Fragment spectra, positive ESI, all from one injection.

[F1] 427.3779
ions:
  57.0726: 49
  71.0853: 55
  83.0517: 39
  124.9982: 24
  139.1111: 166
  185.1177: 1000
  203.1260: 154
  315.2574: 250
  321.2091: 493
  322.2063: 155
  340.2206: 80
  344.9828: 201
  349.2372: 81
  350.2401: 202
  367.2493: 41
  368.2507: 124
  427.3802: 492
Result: Peaks explained: 185.1177 C10H17O3+, 139.1111 C9H15O+. Likely formula C26H50O4 ([M+H]+, ion C26H51O4+). Eluted at 7.5 min.

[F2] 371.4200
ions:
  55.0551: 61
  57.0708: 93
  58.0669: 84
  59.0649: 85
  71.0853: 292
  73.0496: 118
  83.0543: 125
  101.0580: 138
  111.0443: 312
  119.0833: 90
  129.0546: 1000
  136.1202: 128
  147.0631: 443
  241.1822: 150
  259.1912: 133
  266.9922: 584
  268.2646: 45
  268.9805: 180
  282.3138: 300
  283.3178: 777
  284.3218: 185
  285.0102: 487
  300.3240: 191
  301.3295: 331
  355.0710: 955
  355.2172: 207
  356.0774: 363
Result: By mass alone: 71.0853 C5H11+, 57.0708 C4H9+, 55.0551 C4H7+. Eluted at 8.5 min.

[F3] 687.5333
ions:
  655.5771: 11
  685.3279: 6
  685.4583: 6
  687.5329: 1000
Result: Tentative composition C41H76KO5+. Another ion of the same compound would help confirm this. Eluted at 8.6 min.

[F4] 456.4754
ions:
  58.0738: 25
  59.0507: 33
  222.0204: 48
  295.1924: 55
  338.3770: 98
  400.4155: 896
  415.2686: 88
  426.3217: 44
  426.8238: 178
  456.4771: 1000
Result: Ranked ion formulas (unconfirmed): C29H62NO2+ 0.17. Eluted at 8.7 min.

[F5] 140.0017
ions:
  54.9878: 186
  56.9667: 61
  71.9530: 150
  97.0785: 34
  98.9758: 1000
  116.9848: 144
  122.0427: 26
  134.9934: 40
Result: Likely inorganic or metal-containing ion. Eluted at 8.7 min.

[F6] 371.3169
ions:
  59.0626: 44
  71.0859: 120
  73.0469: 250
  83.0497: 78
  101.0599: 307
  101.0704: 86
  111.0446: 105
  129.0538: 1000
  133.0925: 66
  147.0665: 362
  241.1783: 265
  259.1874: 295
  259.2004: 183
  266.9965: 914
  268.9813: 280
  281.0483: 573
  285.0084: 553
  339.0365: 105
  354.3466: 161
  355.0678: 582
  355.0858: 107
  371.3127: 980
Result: By mass alone: 111.0446 C6H7O2+, 101.0704 C4H9N2O+, 71.0859 C5H11+. Eluted at 9.6 min.

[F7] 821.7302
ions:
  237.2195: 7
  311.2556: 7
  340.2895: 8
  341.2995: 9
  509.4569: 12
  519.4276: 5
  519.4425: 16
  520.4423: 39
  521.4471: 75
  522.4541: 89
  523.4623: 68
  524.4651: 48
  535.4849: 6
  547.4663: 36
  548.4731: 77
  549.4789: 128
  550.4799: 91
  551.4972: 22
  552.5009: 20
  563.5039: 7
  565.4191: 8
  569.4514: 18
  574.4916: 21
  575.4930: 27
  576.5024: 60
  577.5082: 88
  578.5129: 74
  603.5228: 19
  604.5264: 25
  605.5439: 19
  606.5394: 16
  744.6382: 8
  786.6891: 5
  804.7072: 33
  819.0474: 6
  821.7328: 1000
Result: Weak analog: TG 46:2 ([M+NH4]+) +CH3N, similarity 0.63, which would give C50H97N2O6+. Eluted at 9.9 min.

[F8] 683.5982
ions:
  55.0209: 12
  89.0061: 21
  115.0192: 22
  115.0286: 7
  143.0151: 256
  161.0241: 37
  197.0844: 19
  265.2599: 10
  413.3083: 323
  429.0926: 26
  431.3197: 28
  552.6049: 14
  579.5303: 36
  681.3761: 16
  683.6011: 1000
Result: Tentatively octadecyl 3-(3-octadecoxy-3-oxopropyl)sulfanylpropanoate, CCCCCCCCCCCCCCCCCCOC(=O)CCSCCC(=O)OCCCCCCCCCCCCCCCCCC or a related isomer (C42H82O4S, [M+H]+). A better scan would help confirm this. Eluted at 10.0 min.
Chance of each structure for C42H82O4S [M+H]+: octadecyl 3-(3-octadecoxy-3-oxopropyl)sulfanylpropanoate, CCCCCCCCCCCCCCCCCCOC(=O)CCSCCC(=O)OCCCCCCCCCCCCCCCCCC, p=53% | other, p=47%

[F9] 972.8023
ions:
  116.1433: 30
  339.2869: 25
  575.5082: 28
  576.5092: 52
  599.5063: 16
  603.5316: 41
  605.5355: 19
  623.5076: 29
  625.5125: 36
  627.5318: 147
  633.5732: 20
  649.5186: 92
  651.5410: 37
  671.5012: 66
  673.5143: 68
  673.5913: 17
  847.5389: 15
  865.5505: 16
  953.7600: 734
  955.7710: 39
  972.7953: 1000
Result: Peaks explained: 955.7710 C63H103O6+, 673.5143 C45H69O4+, 671.5012 C45H67O4+, 649.5186 C43H69O4+, 627.5318 C41H71O4+, 603.5316 C39H71O4+. The ion is C63H106NO6+. Eluted at 10.3 min.

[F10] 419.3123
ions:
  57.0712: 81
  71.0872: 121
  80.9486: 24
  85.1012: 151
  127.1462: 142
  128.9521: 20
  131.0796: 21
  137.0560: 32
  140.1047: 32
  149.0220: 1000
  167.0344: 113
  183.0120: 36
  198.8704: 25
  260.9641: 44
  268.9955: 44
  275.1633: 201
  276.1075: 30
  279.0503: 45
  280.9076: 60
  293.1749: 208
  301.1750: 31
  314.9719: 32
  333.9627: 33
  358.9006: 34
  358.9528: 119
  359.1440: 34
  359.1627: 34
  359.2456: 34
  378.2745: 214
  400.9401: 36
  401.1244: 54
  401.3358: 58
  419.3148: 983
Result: By mass alone: 85.1012 C6H13+. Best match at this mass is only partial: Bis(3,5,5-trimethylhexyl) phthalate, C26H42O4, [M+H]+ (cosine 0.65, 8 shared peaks). Eluted at 11.6 min.

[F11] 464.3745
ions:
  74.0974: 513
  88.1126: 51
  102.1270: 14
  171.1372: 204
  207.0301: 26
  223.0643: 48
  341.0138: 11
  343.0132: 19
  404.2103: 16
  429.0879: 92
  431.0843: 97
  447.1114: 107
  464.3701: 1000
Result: Main product ions: 171.1372 C10H19O2+, 74.0974 C4H12N+. Tentative composition C28H50NO4+. Likely class: Steroids and steroid derivatives. Eluted at 12.3 min.

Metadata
Species: Homo sapiens
Run details: genotype: GCKR wild type overexpression; treatment: oleic acid; time: 24 h; material: cells; dose: 200 uM; strain: Huh7 Lok cell line; medium: delipidated serum DMEM; method: QTOF positive mode
Data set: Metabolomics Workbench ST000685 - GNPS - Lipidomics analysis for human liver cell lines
